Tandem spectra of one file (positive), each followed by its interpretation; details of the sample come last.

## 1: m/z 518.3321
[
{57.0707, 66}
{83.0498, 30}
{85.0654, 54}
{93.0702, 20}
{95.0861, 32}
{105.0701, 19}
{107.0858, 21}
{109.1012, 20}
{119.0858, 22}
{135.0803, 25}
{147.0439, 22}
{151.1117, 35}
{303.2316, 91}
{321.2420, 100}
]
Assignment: Best ion formula, uncertain: C26H48NO9+. (p = 0.57). Energy setting: 27.5.
Annotated peaks: m/z 321.2420 C20H33O3+ loss of C6H15NO6; m/z 151.1117 C10H15O+; m/z 147.0439 C9H7O2+; m/z 135.0803 C9H11O+; m/z 119.0858 C9H11+; m/z 109.1012 C8H13+; m/z 107.0858 C8H11+; m/z 105.0701 C8H9+; m/z 95.0861 C7H11+; m/z 93.0702 C7H9+; m/z 85.0654 C5H9O+; m/z 83.0498 C5H7O+; m/z 57.0707 C4H9+

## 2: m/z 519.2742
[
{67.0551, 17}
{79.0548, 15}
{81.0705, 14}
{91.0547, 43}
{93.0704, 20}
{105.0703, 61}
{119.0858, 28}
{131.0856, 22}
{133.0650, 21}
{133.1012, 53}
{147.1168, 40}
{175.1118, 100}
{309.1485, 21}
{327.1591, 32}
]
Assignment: Formula candidates: C32H39O6+ 0.87. Under C32H39O6+: fragments: 327.1591 C20H23O4+, 309.1485 C20H21O3+, 175.1118 C12H15O+, 147.1168 C11H15+, 133.1012 C10H13+, 133.0650 C9H9O+, 131.0856 C10H11+, 119.0858 C9H11+, 105.0703 C8H9+, 93.0704 C7H9+, 91.0547 C7H7+, 81.0705 C6H9+, 79.0548 C6H7+, 67.0551 C5H7+. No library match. Energy setting: 27.5.

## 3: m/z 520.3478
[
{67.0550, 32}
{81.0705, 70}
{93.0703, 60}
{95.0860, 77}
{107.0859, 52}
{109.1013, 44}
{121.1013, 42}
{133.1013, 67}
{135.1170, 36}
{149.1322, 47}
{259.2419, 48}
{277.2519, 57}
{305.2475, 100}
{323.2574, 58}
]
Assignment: C26H50NO9+; most likely C26H46O9 as [M+NH4]+. No structure assigned. (p = 0.75). Energy setting: 27.5.
Annotated peaks: m/z 323.2574 C20H35O3+ loss of C6H15NO6; m/z 277.2519 C19H33O+; m/z 259.2419 C19H31+; m/z 149.1322 C11H17+; m/z 135.1170 C10H15+; m/z 133.1013 C10H13+; m/z 121.1013 C9H13+; m/z 109.1013 C8H13+; m/z 107.0859 C8H11+; m/z 95.0860 C7H11+; m/z 93.0703 C7H9+; m/z 81.0705 C6H9+; m/z 67.0550 C5H7+

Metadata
Study organism: Vernicia fordii
Acquired on: Q Exactive
Dataset: Reference metabolome of Vernicia fordii, several tissues, redundant spectra removed
